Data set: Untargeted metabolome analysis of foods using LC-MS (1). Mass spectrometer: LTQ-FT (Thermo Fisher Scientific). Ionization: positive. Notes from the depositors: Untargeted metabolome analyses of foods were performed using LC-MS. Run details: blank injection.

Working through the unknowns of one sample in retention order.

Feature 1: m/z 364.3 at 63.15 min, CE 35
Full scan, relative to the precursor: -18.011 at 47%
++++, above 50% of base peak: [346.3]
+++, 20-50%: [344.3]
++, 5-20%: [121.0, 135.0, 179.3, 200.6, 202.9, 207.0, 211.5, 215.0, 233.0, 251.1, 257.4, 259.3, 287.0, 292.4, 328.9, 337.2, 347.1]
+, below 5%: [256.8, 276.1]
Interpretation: Ion formula probably C18H38NO6+. The call may need more than this one scan.

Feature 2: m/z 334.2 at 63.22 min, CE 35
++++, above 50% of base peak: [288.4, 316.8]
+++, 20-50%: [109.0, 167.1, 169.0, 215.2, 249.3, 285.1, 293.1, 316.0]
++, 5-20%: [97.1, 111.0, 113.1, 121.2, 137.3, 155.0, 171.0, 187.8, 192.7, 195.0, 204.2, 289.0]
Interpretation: Ion formula probably C15H28NO7+. The call may need more than this one scan.

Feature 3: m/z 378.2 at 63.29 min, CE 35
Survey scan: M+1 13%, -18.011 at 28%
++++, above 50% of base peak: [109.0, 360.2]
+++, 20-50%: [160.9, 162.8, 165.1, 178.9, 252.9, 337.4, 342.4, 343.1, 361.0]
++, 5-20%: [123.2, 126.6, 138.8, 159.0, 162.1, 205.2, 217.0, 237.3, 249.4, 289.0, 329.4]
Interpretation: Ion formula probably C18H36NO7+. The call may need more than this one scan.

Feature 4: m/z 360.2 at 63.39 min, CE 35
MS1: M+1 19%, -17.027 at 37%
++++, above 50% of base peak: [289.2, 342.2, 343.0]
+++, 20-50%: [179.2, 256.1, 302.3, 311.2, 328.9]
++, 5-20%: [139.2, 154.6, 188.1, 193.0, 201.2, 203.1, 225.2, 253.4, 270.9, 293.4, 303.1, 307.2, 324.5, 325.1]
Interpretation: Ion formula probably C18H34NO6+. The call may need more than this one scan.

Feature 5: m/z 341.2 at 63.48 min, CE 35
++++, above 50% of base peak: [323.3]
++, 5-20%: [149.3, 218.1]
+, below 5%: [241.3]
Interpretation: Ion formula probably C23H33O2+. The call may need more than this one scan.

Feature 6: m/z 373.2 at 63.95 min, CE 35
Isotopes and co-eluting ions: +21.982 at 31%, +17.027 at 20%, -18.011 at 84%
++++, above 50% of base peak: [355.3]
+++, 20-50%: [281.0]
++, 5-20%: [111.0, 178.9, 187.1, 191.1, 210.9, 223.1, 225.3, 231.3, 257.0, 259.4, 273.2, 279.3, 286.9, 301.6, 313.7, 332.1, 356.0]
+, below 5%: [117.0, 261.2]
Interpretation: Ion formula probably C23H33O4+. The call may need more than this one scan.

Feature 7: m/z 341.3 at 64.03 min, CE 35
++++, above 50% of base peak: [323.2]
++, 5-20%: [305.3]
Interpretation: Ion formula probably C23H33O2+. The call may need more than this one scan.

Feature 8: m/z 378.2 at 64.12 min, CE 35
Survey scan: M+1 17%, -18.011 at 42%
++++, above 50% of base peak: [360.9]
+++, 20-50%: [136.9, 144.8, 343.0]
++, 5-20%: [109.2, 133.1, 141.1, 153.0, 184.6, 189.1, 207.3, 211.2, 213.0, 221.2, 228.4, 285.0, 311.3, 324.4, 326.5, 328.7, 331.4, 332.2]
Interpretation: Ion formula probably C18H36NO7+. The call may need more than this one scan.

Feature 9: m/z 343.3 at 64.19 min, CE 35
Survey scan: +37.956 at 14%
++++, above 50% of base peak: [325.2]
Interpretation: Ion formula probably C20H39O2S+. The call may need more than this one scan.

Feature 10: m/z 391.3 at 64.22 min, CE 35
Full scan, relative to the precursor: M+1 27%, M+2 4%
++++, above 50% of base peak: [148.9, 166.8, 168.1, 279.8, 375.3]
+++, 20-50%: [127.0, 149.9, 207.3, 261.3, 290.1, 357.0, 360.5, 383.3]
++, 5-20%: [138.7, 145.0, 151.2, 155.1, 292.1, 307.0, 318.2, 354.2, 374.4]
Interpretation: Ion formula probably C24H39O4+. The call may need more than this one scan.

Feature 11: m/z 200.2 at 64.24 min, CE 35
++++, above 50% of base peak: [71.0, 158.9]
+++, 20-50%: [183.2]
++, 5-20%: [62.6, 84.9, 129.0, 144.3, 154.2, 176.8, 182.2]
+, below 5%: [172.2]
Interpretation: Ion formula probably C13H30N+. The call may need more than this one scan. The spectrum may be mixed.

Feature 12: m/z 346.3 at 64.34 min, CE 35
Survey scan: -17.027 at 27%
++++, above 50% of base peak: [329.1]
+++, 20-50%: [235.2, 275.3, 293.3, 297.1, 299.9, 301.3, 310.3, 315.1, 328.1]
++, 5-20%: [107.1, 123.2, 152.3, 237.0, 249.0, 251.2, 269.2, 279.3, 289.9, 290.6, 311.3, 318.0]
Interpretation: Ion formula probably C18H36NO5+. The call may need more than this one scan.

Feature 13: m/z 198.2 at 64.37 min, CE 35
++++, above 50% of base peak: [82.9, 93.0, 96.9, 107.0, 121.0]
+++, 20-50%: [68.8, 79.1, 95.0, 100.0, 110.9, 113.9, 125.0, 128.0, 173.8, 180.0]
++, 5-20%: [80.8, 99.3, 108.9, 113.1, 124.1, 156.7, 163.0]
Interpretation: Ion formula probably C12H24NO+. The call may need more than this one scan. The spectrum may be mixed.

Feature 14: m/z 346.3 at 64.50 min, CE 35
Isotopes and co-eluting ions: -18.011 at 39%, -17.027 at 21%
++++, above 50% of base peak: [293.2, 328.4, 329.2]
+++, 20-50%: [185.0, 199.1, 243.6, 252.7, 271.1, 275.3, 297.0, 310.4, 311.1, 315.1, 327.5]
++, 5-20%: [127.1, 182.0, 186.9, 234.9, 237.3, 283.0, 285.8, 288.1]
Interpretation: Ion formula probably C18H36NO5+. The call may need more than this one scan.

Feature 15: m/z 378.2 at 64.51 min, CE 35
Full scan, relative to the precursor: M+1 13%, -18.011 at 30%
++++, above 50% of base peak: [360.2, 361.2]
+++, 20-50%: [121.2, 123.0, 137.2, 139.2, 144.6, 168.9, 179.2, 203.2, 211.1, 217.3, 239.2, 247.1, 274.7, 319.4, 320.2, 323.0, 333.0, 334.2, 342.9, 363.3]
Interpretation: Ion formula probably C18H36NO7+. The call may need more than this one scan.

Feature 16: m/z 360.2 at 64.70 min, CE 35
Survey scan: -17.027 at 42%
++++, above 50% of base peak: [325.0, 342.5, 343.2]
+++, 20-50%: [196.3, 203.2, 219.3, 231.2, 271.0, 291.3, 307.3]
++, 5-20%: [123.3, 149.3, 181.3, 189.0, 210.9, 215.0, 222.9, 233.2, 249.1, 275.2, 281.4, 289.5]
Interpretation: Ion formula probably C18H34NO6+. The call may need more than this one scan.

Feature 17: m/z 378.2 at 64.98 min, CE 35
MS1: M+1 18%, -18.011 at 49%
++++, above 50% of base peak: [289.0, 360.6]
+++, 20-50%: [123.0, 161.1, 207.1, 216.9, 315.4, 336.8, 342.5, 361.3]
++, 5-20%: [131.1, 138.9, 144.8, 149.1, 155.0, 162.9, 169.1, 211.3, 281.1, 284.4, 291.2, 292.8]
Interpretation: Ion formula probably C18H36NO7+. The call may need more than this one scan.

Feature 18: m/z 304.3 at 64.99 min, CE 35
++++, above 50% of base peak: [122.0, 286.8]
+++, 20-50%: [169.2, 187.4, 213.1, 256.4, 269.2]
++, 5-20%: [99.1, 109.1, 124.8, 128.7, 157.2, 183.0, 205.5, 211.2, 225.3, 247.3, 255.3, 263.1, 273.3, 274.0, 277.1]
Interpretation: Ion formula probably C17H38NO3+. The call may need more than this one scan.

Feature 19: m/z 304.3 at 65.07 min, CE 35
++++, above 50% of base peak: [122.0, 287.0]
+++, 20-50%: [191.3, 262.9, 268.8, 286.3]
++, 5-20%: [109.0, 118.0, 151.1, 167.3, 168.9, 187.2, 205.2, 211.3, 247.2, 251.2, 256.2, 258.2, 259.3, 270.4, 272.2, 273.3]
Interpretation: Ion formula probably C17H38NO3+. The call may need more than this one scan.

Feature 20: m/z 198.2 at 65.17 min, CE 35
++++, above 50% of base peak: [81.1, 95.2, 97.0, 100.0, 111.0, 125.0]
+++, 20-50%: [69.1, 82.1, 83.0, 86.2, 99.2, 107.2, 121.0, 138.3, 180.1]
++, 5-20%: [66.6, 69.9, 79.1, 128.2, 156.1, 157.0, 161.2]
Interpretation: Ion formula probably C12H24NO+. The call may need more than this one scan.

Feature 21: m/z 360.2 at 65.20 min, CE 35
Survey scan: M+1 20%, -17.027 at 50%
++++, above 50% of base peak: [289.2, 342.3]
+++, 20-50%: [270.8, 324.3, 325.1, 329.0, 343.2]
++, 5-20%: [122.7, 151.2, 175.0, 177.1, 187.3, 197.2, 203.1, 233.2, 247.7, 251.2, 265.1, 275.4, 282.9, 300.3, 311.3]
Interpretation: Ion formula probably C18H34NO6+. The call may need more than this one scan.

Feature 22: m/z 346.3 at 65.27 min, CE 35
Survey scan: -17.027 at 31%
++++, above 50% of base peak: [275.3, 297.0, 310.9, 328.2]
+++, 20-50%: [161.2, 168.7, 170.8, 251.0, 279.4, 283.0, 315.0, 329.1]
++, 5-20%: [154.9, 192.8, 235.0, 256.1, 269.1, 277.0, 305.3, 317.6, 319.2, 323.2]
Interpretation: Ion formula probably C18H36NO5+. The call may need more than this one scan.
